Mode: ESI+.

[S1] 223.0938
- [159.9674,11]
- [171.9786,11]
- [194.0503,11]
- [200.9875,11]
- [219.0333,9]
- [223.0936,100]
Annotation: The ion is C10H16NaO4+. This ion alone may not settle the call. Observed at 4.6 min.

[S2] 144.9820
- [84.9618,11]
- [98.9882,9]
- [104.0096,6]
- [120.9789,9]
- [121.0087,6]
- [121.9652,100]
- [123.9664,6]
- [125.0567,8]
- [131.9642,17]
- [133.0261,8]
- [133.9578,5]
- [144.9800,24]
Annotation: Likely inorganic or metal-containing ion. Observed at 7.6 min.

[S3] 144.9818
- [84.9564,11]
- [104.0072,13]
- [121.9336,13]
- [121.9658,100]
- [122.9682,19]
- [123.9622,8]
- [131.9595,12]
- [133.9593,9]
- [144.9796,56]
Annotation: Likely inorganic or metal-containing ion. Observed at 7.7 min.

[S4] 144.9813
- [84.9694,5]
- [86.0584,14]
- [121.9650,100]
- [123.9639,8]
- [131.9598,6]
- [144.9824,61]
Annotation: Ion formula probably C2H7ClO3P+. Some main peaks are unassigned, so the spectrum may be mixed. Observed at 7.7 min.

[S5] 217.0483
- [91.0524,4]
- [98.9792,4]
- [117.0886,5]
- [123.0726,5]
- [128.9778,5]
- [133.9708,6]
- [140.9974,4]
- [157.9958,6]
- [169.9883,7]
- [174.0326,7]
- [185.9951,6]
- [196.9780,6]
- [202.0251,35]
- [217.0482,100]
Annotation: Ion formula probably C12H9O4+. Observed at 4.4 min.

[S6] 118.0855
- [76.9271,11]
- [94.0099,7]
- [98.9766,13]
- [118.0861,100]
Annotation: Ion formula probably C5H12NO2+. Observed at 5.3 min.

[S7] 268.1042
- [109.0282,6] <C6H5O2+>
- [136.0623,100] <C5H6N5+>
- [137.0969,7]
- [147.0264,12]
- [161.1342,10]
- [163.0771,6]
- [195.1073,6]
- [205.0097,8]
- [211.1015,10]
- [221.0431,8]
- [225.1294,8]
- [237.0628,10] <C9H9N4O4+>
- [257.0578,6]
- [263.0475,7]
Annotation: Tentatively Adenosine, Nc1ncnc2c1ncn2C1OC(CO)C(O)C1O or a related isomer (C10H13N5O4, [M+H]+). This scan alone may not settle the call. Observed at 0.6 min.
Structure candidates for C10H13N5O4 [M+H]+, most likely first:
Adenosine, Nc1ncnc2c1ncn2C1OC(CO)C(O)C1O, p=0.30
other, p=0.70

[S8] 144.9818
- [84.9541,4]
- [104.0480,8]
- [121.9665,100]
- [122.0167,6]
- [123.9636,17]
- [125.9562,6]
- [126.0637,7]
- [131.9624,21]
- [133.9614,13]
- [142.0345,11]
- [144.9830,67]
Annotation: Likely inorganic or metal-containing ion. Observed at 7.5 min.

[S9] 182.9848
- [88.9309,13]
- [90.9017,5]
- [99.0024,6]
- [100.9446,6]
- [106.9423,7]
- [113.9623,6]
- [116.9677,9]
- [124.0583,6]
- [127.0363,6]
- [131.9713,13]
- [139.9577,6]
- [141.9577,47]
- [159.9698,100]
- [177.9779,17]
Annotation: Likely inorganic or metal-containing ion. Observed at 0.4 min.

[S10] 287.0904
- [123.0012,2]
- [153.0038,3]
- [203.0339,59] <C11H7O4+>
- [219.9669,3]
- [222.9095,3]
- [224.9423,2]
- [230.0747,3]
- [246.0946,3]
- [251.9873,3]
- [254.9459,3]
- [255.9793,3]
- [261.1106,2]
- [274.2726,2]
- [287.0916,100] <C16H15O5+ precursor>
Annotation: Likely formula C16H14O5 ([M+H]+, ion C16H15O5+). Likely class: Coumarins and derivatives. This scan alone may not settle the call. Observed at 5.1 min.
Structure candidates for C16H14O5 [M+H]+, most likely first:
Oxypeucedanin, CC1(C)OC1COc1c2ccoc2cc2oc(=O)ccc12, p=0.27
Pabulenol, C=C(C)C(O)COc1c2ccoc2cc2oc(=O)ccc12, p=0.06
other, p=0.67

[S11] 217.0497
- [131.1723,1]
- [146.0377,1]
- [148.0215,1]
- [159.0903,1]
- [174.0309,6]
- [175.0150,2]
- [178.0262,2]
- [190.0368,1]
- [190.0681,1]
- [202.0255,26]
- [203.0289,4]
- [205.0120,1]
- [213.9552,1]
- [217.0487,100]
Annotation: Likely formula C12H8O4 ([M+H]+, ion C12H9O4+). Observed at 4.4 min.
Structure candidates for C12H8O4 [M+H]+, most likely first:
4-methoxyfuro[3,2-g]chromen-5-one, COc1c2ccoc2cc2occc(=O)c12, p=0.10
4-methoxyfuro[2,3-f]chromen-7-one, COc1cc2oc(=O)ccc2c2occc12, p=0.08
Isobergaptene, COc1cc2occc2c2oc(=O)ccc12, p=0.07
Bergapten, COc1c2ccoc2cc2oc(=O)ccc12, p=0.06
4-methoxyfuro[2,3-g]isochromen-5-one, COc1c2ccoc2cc2ccoc(=O)c12, p=0.04
other, p=0.65

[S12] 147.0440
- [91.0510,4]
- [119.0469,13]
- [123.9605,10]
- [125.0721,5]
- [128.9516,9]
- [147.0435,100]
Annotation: Ion formula probably C9H7O2+. Observed at 2.9 min.

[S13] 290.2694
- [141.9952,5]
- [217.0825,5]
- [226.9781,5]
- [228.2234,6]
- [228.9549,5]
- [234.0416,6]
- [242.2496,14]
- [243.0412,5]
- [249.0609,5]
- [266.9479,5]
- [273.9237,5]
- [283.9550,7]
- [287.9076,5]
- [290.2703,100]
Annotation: Ion formula probably C16H36NO3+. Observed at 5.4 min.

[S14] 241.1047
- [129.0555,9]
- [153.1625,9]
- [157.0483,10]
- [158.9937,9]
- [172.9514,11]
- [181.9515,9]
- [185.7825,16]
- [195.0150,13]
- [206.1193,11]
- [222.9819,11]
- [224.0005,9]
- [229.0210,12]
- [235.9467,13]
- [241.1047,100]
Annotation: The ion is C10H18NaO5+. This ion alone may not settle the call. Observed at 2.8 min.

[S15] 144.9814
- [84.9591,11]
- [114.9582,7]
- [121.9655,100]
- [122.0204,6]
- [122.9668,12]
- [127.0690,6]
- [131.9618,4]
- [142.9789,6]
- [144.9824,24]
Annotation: Likely inorganic or metal-containing ion. Observed at 7.4 min.

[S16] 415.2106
- [119.0843,100] <C9H11+>
- [119.1094,11]
- [120.0919,17]
- [135.0796,12] <C9H11O+>
- [229.0770,7]
- [251.9161,8]
- [282.9274,8]
- [293.2248,7] <C22H29+>
- [343.0202,9]
- [348.9678,14]
- [380.9485,8]
- [381.3748,8]
- [389.0475,7]
- [410.4061,9]
Annotation: Ion formula probably C24H31O6+. Observed at 6.1 min.

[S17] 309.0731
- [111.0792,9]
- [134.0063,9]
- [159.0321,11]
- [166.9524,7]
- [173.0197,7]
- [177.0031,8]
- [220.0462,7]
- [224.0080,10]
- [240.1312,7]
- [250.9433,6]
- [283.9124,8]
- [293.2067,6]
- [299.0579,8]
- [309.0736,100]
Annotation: Ion formula probably C16H14NaO5+. This scan alone may not settle the call. Observed at 4.7 min.

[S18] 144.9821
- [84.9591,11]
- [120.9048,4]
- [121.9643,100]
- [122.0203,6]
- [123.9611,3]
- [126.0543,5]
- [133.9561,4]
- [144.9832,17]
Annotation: Likely inorganic or metal-containing ion. Observed at 7.3 min.

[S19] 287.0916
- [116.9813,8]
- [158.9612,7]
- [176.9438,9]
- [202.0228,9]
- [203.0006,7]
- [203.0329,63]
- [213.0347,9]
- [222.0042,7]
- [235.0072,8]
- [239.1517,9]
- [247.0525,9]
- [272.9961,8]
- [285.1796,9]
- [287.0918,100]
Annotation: The ion is C16H15O5+. This scan alone may not settle the call. Observed at 5.1 min.

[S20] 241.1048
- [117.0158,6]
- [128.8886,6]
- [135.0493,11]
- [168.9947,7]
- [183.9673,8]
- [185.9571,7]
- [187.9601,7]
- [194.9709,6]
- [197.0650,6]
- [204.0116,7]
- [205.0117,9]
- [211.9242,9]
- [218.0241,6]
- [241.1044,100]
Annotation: The ion is C10H18NaO5+. This ion alone may not settle the call. Observed at 2.8 min.

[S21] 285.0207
- [79.0174,4]
- [108.0436,20] <C6H6NO+>
- [115.0721,3]
- [120.9645,3]
- [127.0700,4]
- [156.0120,100] <C6H6NO2S+>
- [157.0134,12]
- [195.1004,3]
- [199.0150,5]
- [199.1738,3]
- [232.9450,3]
- [255.0521,3]
- [281.0125,4]
- [285.0222,44] <C10H10ClN4O2S+ precursor>
Annotation: [M+H]+ of C10H9ClN4O2S; best candidate, uncertain: Sulfaclozine, Nc1ccc(S(=O)(=O)Nc2cncc(Cl)n2)cc1. Observed at 2.2 min.
Structure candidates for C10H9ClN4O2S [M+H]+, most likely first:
Sulfaclozine, Nc1ccc(S(=O)(=O)Nc2cncc(Cl)n2)cc1, p=0.56
Sulfachloropyridazine, Nc1ccc(S(=O)(=O)Nc2ccc(Cl)nn2)cc1, p=0.34
sulfachlorpyrazine, Nc1ccc(S(=O)(=O)Nc2cnc(Cl)cn2)cc1, p=0.03
other, p=0.07

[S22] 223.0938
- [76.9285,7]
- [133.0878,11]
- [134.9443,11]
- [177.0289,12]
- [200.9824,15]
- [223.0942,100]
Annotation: Ion formula probably C10H16NaO4+. Observed at 4.6 min.

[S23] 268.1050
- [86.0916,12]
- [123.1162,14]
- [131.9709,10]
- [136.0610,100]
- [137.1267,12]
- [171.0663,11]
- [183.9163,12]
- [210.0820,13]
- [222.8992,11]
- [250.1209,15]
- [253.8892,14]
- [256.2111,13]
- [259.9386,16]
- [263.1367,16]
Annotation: The ion is C10H14N5O4+. This scan alone may not settle the call. Observed at 0.5 min.

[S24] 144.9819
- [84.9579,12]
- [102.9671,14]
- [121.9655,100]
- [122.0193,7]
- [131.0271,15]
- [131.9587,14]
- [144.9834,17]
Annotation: Ion formula probably C5H2N2NaS+. This scan alone may not settle the call. Some main peaks are unassigned, so the spectrum may be mixed. Observed at 7.7 min.

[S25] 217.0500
- [146.0343,3]
- [160.9923,2]
- [173.0604,3] <C11H9O2+>
- [174.0303,3]
- [175.0471,2]
- [187.0651,2]
- [188.0548,2]
- [194.9780,3]
- [195.0446,3]
- [197.0461,2]
- [200.9747,2]
- [202.0249,22]
- [203.0387,3]
- [217.0495,100] <C12H9O4+ precursor>
Annotation: Likely formula C12H8O4 ([M+H]+, ion C12H9O4+). Observed at 4.4 min.
Structure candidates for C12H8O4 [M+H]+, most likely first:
Bergapten, COc1c2ccoc2cc2oc(=O)ccc12, p=0.26
4-methoxyfuro[3,2-g]chromen-5-one, COc1c2ccoc2cc2occc(=O)c12, p=0.13
4-methoxyfuro[2,3-h]chromen-2-one, COc1cc(=O)oc2c1ccc1occc12, p=0.09
Isobergaptene, COc1cc2occc2c2oc(=O)ccc12, p=0.08
4-methoxyfuro[2,3-f]chromen-7-one, COc1cc2oc(=O)ccc2c2occc12, p=0.07
other, p=0.37

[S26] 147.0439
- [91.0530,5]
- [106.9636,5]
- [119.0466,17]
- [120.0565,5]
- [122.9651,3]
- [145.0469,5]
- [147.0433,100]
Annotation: The ion is C9H7O2+. This scan alone may not settle the call. Observed at 2.9 min.

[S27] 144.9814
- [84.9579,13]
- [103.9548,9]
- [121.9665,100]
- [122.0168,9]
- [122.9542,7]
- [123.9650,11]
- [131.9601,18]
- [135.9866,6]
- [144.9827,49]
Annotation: Likely inorganic or metal-containing ion. Observed at 7.7 min.

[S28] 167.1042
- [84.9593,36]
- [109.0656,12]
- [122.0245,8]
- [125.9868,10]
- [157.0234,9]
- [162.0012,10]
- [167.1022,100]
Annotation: Ion formula probably C6H11N6+. This scan alone may not settle the call. Observed at 2.2 min.

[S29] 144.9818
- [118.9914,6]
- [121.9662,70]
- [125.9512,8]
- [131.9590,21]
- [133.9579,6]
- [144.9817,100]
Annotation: Likely inorganic or metal-containing ion. Observed at 7.4 min.

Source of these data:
Sample origin: Citrus medica
Mass spectrometer: maXis 4G
Strain: Citron
Material: leaf
Extract: ethanol
Dataset: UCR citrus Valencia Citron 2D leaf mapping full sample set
Keywords: citrus, HLB, greening, leaf, orange, citron
